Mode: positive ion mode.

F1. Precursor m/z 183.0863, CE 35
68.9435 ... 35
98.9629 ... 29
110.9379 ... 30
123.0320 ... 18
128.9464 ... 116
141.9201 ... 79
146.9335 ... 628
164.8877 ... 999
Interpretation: Best ion formula, uncertain: C6H15O6+. A better scan would help confirm this. Some main peaks are unassigned, so the spectrum may be mixed. tR 4110 s.

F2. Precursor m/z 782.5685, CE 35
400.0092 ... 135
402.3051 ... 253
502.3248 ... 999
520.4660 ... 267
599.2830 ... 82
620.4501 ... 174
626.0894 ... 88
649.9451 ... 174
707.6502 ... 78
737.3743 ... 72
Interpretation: Best ion formula, uncertain: C44H81NO8P+. tR 4211 s.

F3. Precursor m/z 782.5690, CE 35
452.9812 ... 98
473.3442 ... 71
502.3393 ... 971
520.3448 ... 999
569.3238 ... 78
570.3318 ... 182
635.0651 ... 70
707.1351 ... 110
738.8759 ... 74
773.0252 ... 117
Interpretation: Best ion formula, uncertain: C44H81NO8P+. tR 4097 s.

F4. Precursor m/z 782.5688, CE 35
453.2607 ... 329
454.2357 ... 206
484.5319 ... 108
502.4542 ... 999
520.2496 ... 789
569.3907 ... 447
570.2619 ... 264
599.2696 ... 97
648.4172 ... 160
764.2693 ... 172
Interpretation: Likely the lipid PC 36:4 (C44H80NO8P, [M+H]+). tR 4069 s.

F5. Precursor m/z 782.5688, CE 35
271.0896 ... 247
455.4042 ... 80
502.4294 ... 999
503.4460 ... 201 <C33H59O3+>
516.3297 ... 107
519.0985 ... 147
520.4771 ... 550
521.4943 ... 124 <C34H65O3+>
650.8917 ... 740
745.5136 ... 95
Interpretation: Best ion formula, uncertain: C44H81NO8P+. Class: Glycerophospholipids. Estimated probability 0.90. tR 4124 s.

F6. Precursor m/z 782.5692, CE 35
272.2061 ... 89
502.3510 ... 999
520.4119 ... 567 <C28H59NO5P+>
538.5413 ... 86
599.2108 ... 78
607.2318 ... 63
620.4473 ... 217
649.9337 ... 92
741.5311 ... 95
746.6736 ... 79
Interpretation: Likely the lipid PC 36:4 (C44H80NO8P, [M+H]+). Estimated probability 0.74. tR 4151 s.

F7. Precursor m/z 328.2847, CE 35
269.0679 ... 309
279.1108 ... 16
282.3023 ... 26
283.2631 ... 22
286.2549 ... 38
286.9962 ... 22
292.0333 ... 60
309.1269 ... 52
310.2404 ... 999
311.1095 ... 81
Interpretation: Best ion formula, uncertain: C19H38NO3+. A better scan would help confirm this. Some main peaks are unassigned, so the spectrum may be mixed. tR 4125 s.

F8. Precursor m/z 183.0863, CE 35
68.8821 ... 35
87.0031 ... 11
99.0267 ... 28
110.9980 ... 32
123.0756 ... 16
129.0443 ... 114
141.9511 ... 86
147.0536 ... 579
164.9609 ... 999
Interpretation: Best ion formula, uncertain: C6H15O6+. A better scan would help confirm this. Some main peaks are unassigned, so the spectrum may be mixed. tR 4155 s.

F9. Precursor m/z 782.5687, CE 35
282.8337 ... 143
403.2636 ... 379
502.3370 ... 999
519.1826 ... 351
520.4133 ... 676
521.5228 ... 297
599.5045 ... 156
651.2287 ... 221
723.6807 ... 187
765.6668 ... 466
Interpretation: Best ion formula, uncertain: C44H81NO8P+. tR 3991 s.

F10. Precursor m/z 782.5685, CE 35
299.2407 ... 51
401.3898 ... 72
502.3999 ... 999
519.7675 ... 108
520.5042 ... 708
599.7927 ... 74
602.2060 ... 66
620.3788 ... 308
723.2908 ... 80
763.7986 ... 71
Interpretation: Likely the lipid PC 36:4 (C44H80NO8P, [M+H]+). tR 4176 s.

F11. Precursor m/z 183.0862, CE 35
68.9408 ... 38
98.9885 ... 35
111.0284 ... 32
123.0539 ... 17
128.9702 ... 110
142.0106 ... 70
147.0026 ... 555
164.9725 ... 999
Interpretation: Best ion formula, uncertain: C6H15O6+. Some main peaks are unassigned, so the spectrum may be mixed. tR 4180 s.

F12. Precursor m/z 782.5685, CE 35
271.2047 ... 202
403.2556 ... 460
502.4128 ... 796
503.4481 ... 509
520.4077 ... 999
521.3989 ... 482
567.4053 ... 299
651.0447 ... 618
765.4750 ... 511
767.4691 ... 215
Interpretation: Best ion formula, uncertain: C44H81NO8P+. A better scan would help confirm this. tR 4017 s.

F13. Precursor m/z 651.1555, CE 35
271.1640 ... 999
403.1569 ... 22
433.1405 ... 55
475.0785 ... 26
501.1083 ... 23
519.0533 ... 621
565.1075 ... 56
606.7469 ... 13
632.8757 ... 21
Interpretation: Composition C29H31O17+; not identified further. A better scan would help confirm this. Some main peaks are unassigned, so the spectrum may be mixed. tR 4065 s.

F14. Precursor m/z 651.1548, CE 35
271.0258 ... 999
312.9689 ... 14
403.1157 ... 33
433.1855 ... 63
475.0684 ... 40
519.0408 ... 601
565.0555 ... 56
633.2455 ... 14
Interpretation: Composition C29H31O17+; not identified further. A better scan would help confirm this. tR 4034 s.

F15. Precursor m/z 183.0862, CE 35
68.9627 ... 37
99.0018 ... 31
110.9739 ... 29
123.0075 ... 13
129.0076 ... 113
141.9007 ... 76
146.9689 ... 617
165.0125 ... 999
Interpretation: Best ion formula, uncertain: C6H15O6+. Some main peaks are unassigned, so the spectrum may be mixed. tR 4208 s.

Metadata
Listed for the study as a whole: Petroselinum crispum, blank sample
Mass spectrometer: LTQ-FT (Thermo Fisher Scientific)
This injection: tissue: shoot; treatment: greenhouse grown, 34S labeled; cultivar: Paramount; organism: Petroselinum crispum
Study: LC-MS analysis of parsley
Repository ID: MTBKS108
